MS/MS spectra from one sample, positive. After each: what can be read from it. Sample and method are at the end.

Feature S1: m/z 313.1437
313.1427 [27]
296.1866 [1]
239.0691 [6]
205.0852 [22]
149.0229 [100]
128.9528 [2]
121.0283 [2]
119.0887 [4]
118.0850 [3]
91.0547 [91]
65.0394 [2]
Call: Likely Benzyl butyl phthalate, CCCCOC(=O)c1ccccc1C(=O)OCc1ccccc1 or a close isomer (C19H20O4, [M+H]+). Likely class: Benzene and substituted derivatives. Confidence 0.81. Observed at 229 s.
Assigned peaks: 91.0547 C7H7+; 149.0229 C8H5O3+; 205.0852 C12H13O3+; 239.0691 C15H11O3+; 313.1427 precursor
Structure candidates for C19H20O4 [M+H]+, most likely first: Benzyl butyl phthalate, CCCCOC(=O)c1ccccc1C(=O)OCc1ccccc1 (0.45); something else (0.55)

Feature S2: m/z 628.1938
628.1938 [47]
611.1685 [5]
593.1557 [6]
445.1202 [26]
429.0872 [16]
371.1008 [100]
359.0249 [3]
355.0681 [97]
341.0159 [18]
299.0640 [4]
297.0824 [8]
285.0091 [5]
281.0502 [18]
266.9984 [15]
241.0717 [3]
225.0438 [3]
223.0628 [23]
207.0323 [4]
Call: Candidate ion formulas, none certain: C30H34N3O10S+ 0.08. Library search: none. Observed at 238 s.

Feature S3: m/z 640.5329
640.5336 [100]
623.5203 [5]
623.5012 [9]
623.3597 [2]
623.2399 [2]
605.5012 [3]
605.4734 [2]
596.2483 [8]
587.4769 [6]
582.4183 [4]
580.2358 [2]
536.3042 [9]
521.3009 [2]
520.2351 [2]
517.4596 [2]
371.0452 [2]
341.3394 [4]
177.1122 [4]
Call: Best ion formula, uncertain: C34H74NO9+. The call may need more than this one scan. Observed at 262 s.

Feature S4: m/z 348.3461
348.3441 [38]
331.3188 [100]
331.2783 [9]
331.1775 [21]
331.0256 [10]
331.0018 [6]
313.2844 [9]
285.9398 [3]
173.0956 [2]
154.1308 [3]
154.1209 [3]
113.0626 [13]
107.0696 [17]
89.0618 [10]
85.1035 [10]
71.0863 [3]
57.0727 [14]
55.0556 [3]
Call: Best ion formula, uncertain: C20H46NO3+. Confidence 0.64. Observed at 238 s.
Assigned peaks: 107.0696 C4H11O3+; 331.3188 C20H43O3+; 348.3441 precursor
Structure candidates for C20H42O3 [M+NH4]+, most likely first: 2-(2-hexadecoxyethoxy)ethanol, CCCCCCCCCCCCCCCCOCCOCCO (0.08); something else (0.92)

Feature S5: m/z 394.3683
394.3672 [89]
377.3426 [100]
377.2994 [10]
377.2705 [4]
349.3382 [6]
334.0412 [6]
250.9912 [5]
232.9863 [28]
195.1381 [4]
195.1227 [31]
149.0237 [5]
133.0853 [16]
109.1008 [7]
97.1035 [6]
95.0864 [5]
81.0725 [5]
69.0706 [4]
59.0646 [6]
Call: Best ion formula, uncertain: C25H48NO2+. Confidence 0.88. Observed at 213 s.
Assigned peaks: 69.0706 C5H9+; 95.0864 C7H11+; 109.1008 C8H13+; 195.1381 C12H19O2+; 377.3426 C25H45O2+; 394.3672 precursor

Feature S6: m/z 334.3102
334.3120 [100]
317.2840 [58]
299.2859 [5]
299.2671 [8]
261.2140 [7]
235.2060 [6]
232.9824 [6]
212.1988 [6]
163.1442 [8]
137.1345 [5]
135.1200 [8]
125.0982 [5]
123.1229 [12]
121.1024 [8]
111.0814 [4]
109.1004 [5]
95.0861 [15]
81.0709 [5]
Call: Best ion formula, uncertain: C22H40NO+. This scan alone may not settle the call. Confidence 0.78. Observed at 211 s.
Assigned peaks: 81.0709 C6H9+; 95.0861 C7H11+; 109.1004 C8H13+; 111.0814 C7H11O+; 235.2060 C16H27O+; 317.2840 C22H37O+; 334.3120 precursor

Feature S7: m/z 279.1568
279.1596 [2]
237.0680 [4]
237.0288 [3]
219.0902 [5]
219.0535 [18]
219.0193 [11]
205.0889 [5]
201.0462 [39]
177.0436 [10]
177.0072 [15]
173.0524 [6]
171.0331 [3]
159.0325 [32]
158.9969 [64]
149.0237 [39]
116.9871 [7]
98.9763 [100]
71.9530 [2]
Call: Reads as calcium adduct ion (CaC10H27N2O4+). Confidence 0.73. Observed at 240 s.

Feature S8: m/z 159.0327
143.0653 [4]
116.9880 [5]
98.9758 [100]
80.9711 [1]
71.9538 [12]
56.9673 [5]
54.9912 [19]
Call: Reads as inorganic or metal-containing ion. Confidence 0.80. Observed at 225 s.

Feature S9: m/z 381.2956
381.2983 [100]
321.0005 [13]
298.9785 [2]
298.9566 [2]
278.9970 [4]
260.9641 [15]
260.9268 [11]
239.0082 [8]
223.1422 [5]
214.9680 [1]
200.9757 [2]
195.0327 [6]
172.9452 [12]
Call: Ion formula C21H42NaO4+; adduct and structure open. Another ion of the same compound would help confirm this. Observed at 225 s.

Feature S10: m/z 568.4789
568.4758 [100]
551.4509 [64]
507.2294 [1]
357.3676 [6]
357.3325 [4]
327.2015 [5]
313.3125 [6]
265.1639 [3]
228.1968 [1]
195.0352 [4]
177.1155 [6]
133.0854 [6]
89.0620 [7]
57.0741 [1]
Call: [M+NH4]+ of C30H62O8; a weak lead is CCCCCCCCCCCCCCCCOCCOCCOCCOCCOCCOCCOCCO or something close to it. Confidence 0.68. Observed at 206 s.
Assigned peaks: 265.1639 C12H25O6+; 327.2015 C14H31O8+; 551.4509 C30H63O8+; 568.4758 precursor
Structure candidates for C30H62O8 [M+NH4]+, most likely first: CCCCCCCCCCCCCCCCOCCOCCOCCOCCOCCOCCOCCO (0.68); something else (0.32)

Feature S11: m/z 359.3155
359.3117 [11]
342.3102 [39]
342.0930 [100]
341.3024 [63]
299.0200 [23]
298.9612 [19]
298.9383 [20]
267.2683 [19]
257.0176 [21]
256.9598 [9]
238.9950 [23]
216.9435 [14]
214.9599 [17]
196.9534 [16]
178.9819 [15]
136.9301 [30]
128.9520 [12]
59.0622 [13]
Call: Best ion formula, uncertain: C21H43O4+. Some main peaks are unassigned, so the spectrum may be mixed. Observed at 225 s.

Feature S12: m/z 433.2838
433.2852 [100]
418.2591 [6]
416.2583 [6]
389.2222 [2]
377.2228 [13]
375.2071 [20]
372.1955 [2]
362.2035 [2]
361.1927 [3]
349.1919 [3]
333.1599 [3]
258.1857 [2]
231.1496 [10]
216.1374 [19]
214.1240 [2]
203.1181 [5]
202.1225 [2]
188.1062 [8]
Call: [M+H]+ of C28H36N2O2, probably CCOc1ccc2c(c1)C(C)=CC(C)(C)N2c1cc(OCC)cc2c1NC(C)(C)C=C2C. Likely class: Quinolines and derivatives. Confidence 0.71. Observed at 204 s.
Assigned peaks: 188.1062 C12H14NO+; 202.1225 C13H16NO+; 203.1181 C12H15N2O+; 214.1240 C14H16NO+; 216.1374 C14H18NO+; 231.1496 C14H19N2O+; 258.1857 C17H24NO+; 333.1599 C21H21N2O2+; 349.1919 C22H25N2O2+; 361.1927 C23H25N2O2+; 375.2071 C24H27N2O2+; 377.2228 C24H29N2O2+; 389.2222 C25H29N2O2+; 416.2583 C28H34NO2+; 418.2591 C27H34N2O2+•; 433.2852 precursor
Structure candidates for C28H36N2O2 [M+H]+, most likely first: CCOc1ccc2c(c1)C(C)=CC(C)(C)N2c1cc(OCC)cc2c1NC(C)(C)C=C2C (0.71); something else (0.29)

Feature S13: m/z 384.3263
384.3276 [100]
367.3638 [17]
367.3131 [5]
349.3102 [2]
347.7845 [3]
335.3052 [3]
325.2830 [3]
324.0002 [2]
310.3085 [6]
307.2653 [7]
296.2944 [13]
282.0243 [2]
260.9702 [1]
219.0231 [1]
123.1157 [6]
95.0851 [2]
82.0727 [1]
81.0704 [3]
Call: Small ions: 95.0851 C7H11+, 81.0704 C6H9+. No formula scored well. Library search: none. Observed at 233 s.

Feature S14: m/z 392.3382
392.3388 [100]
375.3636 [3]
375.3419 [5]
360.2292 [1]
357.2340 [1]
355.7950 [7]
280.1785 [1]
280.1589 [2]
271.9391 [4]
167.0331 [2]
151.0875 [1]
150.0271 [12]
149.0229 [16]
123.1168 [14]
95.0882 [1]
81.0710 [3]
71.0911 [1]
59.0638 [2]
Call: Small ions: 123.1168 C9H15+, 81.0710 C6H9+. No formula scored well. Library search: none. Observed at 226 s.

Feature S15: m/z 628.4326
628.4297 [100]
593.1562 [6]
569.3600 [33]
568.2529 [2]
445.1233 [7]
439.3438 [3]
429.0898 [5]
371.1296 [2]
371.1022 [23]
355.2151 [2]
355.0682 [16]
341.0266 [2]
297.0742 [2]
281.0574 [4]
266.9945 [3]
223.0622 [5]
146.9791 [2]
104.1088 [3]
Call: Ion C32H64NNaO7P+, likely [M+Na]+ of C32H64NO7P; structure open. Observed at 260 s.

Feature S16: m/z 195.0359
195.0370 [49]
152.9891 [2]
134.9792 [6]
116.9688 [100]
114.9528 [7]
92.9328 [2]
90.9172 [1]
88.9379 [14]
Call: Reads as inorganic or metal-containing ion. Confidence 0.80. Observed at 225 s.

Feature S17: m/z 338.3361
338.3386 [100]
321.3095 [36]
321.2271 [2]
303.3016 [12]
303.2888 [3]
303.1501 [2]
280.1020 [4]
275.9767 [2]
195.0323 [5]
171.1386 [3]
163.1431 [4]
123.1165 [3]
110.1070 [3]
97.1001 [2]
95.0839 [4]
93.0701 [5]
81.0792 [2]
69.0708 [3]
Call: Neutral losses: H2O + NH3 to 303.3016. Small ions: 123.1165 C9H15+, 93.0701 C7H9+, 69.0708 C5H9+. No formula scored well. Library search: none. Observed at 235 s.

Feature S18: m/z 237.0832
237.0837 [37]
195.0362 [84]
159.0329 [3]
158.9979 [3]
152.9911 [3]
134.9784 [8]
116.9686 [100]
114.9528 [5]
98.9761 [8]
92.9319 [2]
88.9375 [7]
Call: Reads as calcium adduct ion (CaC8H21O3S+). Confidence 0.93. Observed at 219 s.

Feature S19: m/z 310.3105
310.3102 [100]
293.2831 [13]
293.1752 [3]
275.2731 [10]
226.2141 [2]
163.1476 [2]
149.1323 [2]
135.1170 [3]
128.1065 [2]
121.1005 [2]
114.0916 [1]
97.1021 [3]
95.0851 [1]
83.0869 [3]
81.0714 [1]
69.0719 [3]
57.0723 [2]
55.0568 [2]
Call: A weak lead: FA 20:1 amide, C20H39NO, [M+H]+. Confidence 0.58. Observed at 217 s.
Assigned peaks: 95.0851 C7H11+; 97.1021 C7H13+; 114.0916 C6H12NO+; 121.1005 C9H13+; 128.1065 C7H14NO+; 135.1170 C10H15+; 149.1323 C11H17+; 163.1476 C12H19+; 275.2731 C20H35+; 293.2831 C20H37O+; 310.3102 precursor

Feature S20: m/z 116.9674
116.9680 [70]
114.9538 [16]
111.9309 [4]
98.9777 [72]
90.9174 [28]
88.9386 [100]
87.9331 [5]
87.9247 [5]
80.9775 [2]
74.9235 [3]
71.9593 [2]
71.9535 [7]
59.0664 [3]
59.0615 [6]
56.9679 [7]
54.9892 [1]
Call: Reads as inorganic or metal-containing ion. Confidence 0.80. Observed at 232 s.

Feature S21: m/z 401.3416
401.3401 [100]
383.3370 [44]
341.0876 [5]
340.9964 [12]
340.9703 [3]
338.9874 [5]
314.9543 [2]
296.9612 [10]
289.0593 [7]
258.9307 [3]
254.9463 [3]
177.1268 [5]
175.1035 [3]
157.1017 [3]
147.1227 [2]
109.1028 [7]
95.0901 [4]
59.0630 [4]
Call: Best ion formula, uncertain: C27H45O2+. This scan alone may not settle the call. Observed at 213 s.

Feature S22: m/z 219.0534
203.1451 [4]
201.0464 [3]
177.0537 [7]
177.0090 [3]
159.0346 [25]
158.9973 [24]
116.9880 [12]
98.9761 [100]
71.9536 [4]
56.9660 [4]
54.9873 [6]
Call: Reads as metal adduct ion. Confidence 0.60. Observed at 240 s.

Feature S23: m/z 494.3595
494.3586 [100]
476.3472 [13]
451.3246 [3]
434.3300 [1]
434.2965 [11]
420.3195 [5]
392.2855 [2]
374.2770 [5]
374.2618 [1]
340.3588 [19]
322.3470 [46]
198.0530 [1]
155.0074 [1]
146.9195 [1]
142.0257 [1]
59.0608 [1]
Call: Probably LPE O-20:1, C25H52NO6P, as [M+H]+. Confidence 0.89. Observed at 231 s.
Assigned peaks: 322.3470 C22H44N+; 340.3588 C22H46NO+; 476.3472 C25H51NO5P+; 494.3586 precursor

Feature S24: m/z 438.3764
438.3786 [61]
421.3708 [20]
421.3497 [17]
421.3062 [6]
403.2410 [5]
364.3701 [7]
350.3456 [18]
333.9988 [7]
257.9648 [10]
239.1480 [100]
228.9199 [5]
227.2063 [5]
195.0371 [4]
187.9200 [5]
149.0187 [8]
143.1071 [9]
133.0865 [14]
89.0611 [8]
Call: Ion C23H52NO6+, likely [M+NH4]+ of C23H48O6; structure open. This scan alone may not settle the call. Confidence 0.86. Observed at 241 s.
Assigned peaks: 143.1071 C8H15O2+; 239.1480 C10H23O6+; 438.3786 precursor
Structure candidates for C23H48O6 [M+NH4]+, most likely first: 2-[2-[2-[2-(2-tridecoxyethoxy)ethoxy]ethoxy]ethoxy]ethanol, CCCCCCCCCCCCCOCCOCCOCCOCCOCCO (0.16); CCCCCCCCCCCC(C)OCCOCCOCCOCCOCCO (in silico) (0.07); CC(C)CC(C)CCCC(C)CCOCCOCCOCCOCCOCCO (0.03); something else (0.74)

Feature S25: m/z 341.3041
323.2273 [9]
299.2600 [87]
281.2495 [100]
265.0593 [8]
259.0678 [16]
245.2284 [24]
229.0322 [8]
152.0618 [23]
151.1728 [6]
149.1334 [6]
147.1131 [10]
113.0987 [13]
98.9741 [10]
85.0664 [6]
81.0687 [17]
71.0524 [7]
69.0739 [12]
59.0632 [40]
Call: Neutral losses: C3H6 to 299.2600. No formula scored well. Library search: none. Observed at 206 s.

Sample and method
Organism or sample type: Mus musculus
Run details: health: diabetic; genotype: db/db diabetic; material: Sciatic Nerve; method: positive ion mode
Dataset: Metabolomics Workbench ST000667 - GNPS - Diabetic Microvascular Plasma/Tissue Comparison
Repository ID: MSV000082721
